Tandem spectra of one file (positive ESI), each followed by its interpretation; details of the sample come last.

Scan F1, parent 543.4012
dominant:
59.0612 [C2H7N2+]; 184.0737
intermediate:
104.1075 [C5H14NO+]; 86.0971 [C5H12N+]; 102.1283 [C6H16N+]
Assignment: Best ion formula, uncertain: C29H55N2O7+. Another ion of the same compound would help confirm this. RT 3.4 min.

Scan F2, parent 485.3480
dominant:
89.0604; 59.0613; 71.0863 [C5H11+]; 88.1128; 133.0862; 359.2069 [C18H31O7+ (C9H18 lost)]; 121.0652 [C8H9O+]; 85.1018 [C6H13+]; 165.0911 [C10H13O2+]
intermediate:
57.0708 [C4H9+]; 485.3498 [C27H49O7+ (precursor)]; 247.2063 [C17H27O+]; 291.2328 [C19H31O2+ (C8H18O5 lost)]; 177.1122
Assignment: Tentatively CCCCCCC(C)(C)c1ccc(OCCOCCOCCOCCOCCOCCO)cc1 or a related isomer (C27H48O7, [M+H]+). RT 3.4 min.
Possible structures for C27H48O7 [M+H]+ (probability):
CCCCCCC(C)(C)c1ccc(OCCOCCOCCOCCOCCOCCO)cc1 (14%)
CCCCCCCCCc1ccc(OCCOCCOCCOCCOCCOCCO)cc1 (12%)
none of these (74%)

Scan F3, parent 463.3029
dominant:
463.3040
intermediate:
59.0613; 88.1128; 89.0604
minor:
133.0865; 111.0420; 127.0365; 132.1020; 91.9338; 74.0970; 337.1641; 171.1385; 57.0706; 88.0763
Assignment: The ion is C25H44NaO6+. Another ion of the same compound would help confirm this. RT 3.4 min.

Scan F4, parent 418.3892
dominant:
418.3895 [C24H52NO4+ (precursor)]
intermediate:
132.1022 [C6H14NO2+]; 381.2614; 88.0764 [C4H10NO+]; 194.1393 [C8H20NO4+]; 114.0917 [C6H12NO+]
minor:
70.0658 [C4H8N+]; 176.1280 [C8H18NO3+]; 71.0864 [C5H11+]; 312.3260 [C20H42NO+ (C4H10O3 lost)]; 330.3365 [C20H44NO2+ (C4H8O2 lost)]; 59.0610; 374.3634 [C22H48NO3+ (C2H4O lost)]; 57.0705 [C4H9+]
Assignment: C24H52NO4+; most likely C24H52NO4 as [M]+. No structure assigned. RT 3.4 min.
Possible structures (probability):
CCCCCCCCCCCCCCCC[N+](CCO)(CCO)CCOCCO as [M]+ (in silico) (16%)
CCCCCCCCCCCCCCCCN(CCOCCO)CCOCCO as [M+H]+ (8%)
none of these (76%)

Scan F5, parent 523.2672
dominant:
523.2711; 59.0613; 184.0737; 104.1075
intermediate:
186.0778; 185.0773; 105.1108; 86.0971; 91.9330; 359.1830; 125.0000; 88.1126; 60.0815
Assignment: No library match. Formula: undetermined. Low-mass fragments fit 104.1075 C5H14NO+, 88.1126 C5H14N+, 86.0971 C5H12N+, 60.0815 C3H10N+, 59.0613 C2H7N2+. Possible markers: 104.1075 (choline). RT 3.4 min.

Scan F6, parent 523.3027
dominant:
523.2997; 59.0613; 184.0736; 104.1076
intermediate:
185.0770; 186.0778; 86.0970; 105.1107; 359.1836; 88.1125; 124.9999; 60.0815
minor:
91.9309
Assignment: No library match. Formula: undetermined. Low-mass fragments fit 104.1076 C5H14NO+, 88.1125 C5H14N+, 86.0970 C5H12N+, 60.0815 C3H10N+, 59.0613 C2H7N2+. Possible markers: 104.1076 (choline). RT 3.4 min.

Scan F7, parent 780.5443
dominant:
89.0603 [C4H9O2+]; 133.0861 [C6H13O3+]; 780.5471 [C40H78NO13+ (precursor)]; 85.1017 [C6H13+]; 71.0861 [C5H11+]; 59.0610; 87.0446 [C4H7O2+]
intermediate:
57.0706 [C4H9+]; 121.0650 [C8H9O+]; 261.2210 [C18H29O+]; 91.9329; 175.0970 [C8H15O4+]; 177.1118 [C8H17O4+]; 305.2483 [C20H33O2+]
Assignment: Best ion formula, uncertain: C40H78NO13+. RT 3.4 min.

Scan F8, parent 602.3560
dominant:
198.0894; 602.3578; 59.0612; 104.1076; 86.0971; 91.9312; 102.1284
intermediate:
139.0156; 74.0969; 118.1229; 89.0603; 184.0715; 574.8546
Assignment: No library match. Formula: undetermined. Low-mass fragments fit 118.1229 C6H16NO+, 104.1076 C5H14NO+, 102.1284 C6H16N+, 89.0603 C4H9O2+, 86.0971 C5H12N+, 74.0969 C4H12N+, 59.0612 C2H7N2+. Possible markers: 104.1076 (choline). RT 3.4 min.

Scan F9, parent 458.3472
dominant:
315.1805 [C16H27O6+ (C9H21N lost)]; 441.3217 [C25H45O6+ (NH3 lost)]; 89.0604; 121.0651 [C8H9O+]; 133.0862; 71.0863 [C5H11+]; 165.0912 [C10H13O2+]; 85.1019 [C6H13+]
intermediate:
442.3250; 291.2323; 247.2059 [C17H27O+]; 209.1174 [C12H17O3+]; 57.0708 [C4H9+]; 316.1841
Assignment: Tentatively CCCCCCCCCc1ccc(OCCOCCOCCOCCOCCO)cc1 or a related isomer (C25H44O6, [M+NH4]+). Class: Benzene and substituted derivatives. RT 3.4 min.
Possible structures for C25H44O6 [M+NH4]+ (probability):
CCCCCCC(C)(C)c1ccc(OCCOCCOCCOCCOCCO)cc1 (28%)
CCCCCCCCCc1ccc(OCCOCCOCCOCCOCCO)cc1 (14%)
none of these (58%)

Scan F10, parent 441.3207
dominant:
89.0603; 315.1805 [C16H27O6+ (C9H18 lost)]; 71.0863 [C5H11+]; 121.0651 [C8H9O+]; 133.0862; 85.1018 [C6H13+]; 57.0708 [C4H9+]; 59.0612; 165.0912 [C10H13O2+]
intermediate:
441.3216 [C25H45O6+ (precursor)]; 129.0551 [C6H9O3+]; 101.0602 [C5H9O2+]; 247.2062 [C17H27O+ (C8H18O5 lost)]; 111.0444 [C6H7O2+]
Assignment: Tentatively CCCCCCC(C)(C)c1ccc(OCCOCCOCCOCCOCCO)cc1 or a related isomer (C25H44O6, [M+H]+). Class: Benzene and substituted derivatives. RT 3.5 min.
Possible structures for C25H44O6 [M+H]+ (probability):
CCCCCCC(C)(C)c1ccc(OCCOCCOCCOCCOCCO)cc1 (19%)
CCCCCCCCCc1ccc(OCCOCCOCCOCCOCCO)cc1 (13%)
none of these (68%)

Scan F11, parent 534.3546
dominant:
198.0893 [C6H17NO4P+]; 59.0612; 534.3553 [C27H53NO7P+ (precursor)]; 88.1127 [C5H14N+]; 86.0971 [C5H12N+]; 104.1075 [C5H14NO+]; 139.0157 [C3H8O4P+]
intermediate:
119.0859 [C9H11+]; 60.0817 [C3H10N+]; 307.1097; 251.0469 [C12H12O4P+]; 184.0737; 363.1709; 91.9287
Assignment: Best ion formula, uncertain: C27H53NO7P+. RT 3.5 min.
Possible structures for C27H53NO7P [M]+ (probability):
CCCCCC=CCC=CCCCCCCCC(=O)OCC(O)COP(=O)(OC)OCC[N+](C)(C)C (in silico) (10%)
CCCCCC=CCC=CCCCCCCCC(=O)OC(CO)COP(=O)(OC)OCC[N+](C)(C)C (in silico) (3%)
none of these (87%)

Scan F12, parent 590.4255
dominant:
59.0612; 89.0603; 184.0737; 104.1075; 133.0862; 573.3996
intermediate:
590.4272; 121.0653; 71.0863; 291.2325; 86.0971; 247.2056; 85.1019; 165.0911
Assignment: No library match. Formula: undetermined. Losses from the precursor: NH3 to 573.3996. Low-mass fragments fit 104.1075 C5H14NO+, 89.0603 C4H9O2+, 86.0971 C5H12N+, 85.1019 C6H13+, 71.0863 C5H11+, 59.0612 C2H7N2+. Possible markers: 104.1075 (choline), 89.0603 (polyethylene glycol unit). RT 3.5 min.

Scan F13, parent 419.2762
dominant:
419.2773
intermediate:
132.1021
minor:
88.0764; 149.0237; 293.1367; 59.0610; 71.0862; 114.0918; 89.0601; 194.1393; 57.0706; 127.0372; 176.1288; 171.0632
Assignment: The ion is C23H40NaO5+. Another ion of the same compound would help confirm this. RT 3.5 min.

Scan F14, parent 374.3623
dominant:
374.3633 [C22H48NO3+ (precursor)]
intermediate:
132.1022 [C6H14NO2+]; 150.1126 [C6H16NO3+]; 88.0764 [C4H10NO+]; 70.0659 [C4H8N+]
minor:
330.3368 [C20H44NO2+ (C2H4O lost)]; 114.0917 [C6H12NO+]; 57.0708 [C4H9+]; 71.0863 [C5H11+]; 59.0613; 91.9308; 106.0868 [C4H12NO2+]; 85.1016 [C6H13+]; 298.3119 [C19H40NO+ (C3H8O2 lost)]
Assignment: Tentatively hexadecyl-tris(2-hydroxyethyl)azanium, CCCCCCCCCCCCCCCC[N+](CCO)(CCO)CCO or a related isomer (C22H48NO3, [M]+). Class: Organonitrogen compounds. RT 3.5 min.
Possible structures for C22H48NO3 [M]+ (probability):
hexadecyl-tris(2-hydroxyethyl)azanium, CCCCCCCCCCCCCCCC[N+](CCO)(CCO)CCO (59%)
none of these (41%)

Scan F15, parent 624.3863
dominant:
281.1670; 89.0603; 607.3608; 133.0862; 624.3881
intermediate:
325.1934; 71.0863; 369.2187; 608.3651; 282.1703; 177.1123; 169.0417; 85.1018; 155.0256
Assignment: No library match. Formula candidates: C30H59NO10P+ 0.61; C32H54N3O9+ 0.23. Assuming C30H59NO10P+: main product ions: 607.3608 C30H56O10P+, 325.1934 C18H30O3P+, 177.1123 C8H17O4+, 133.0862 C6H13O3+, 89.0603 C4H9O2+, 85.1018 C6H13+, 71.0863 C5H11+. Losses from the precursor: NH3 to 607.3608. RT 3.5 min.

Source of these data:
Species: Homo sapiens
Acquired on: Q-Exactive
Preparation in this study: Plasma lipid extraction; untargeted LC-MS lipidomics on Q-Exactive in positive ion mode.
Material: plasma
Method: positive mode LC-MS, Q-Exactive
Clinical group: early-stage lung cancer
Study: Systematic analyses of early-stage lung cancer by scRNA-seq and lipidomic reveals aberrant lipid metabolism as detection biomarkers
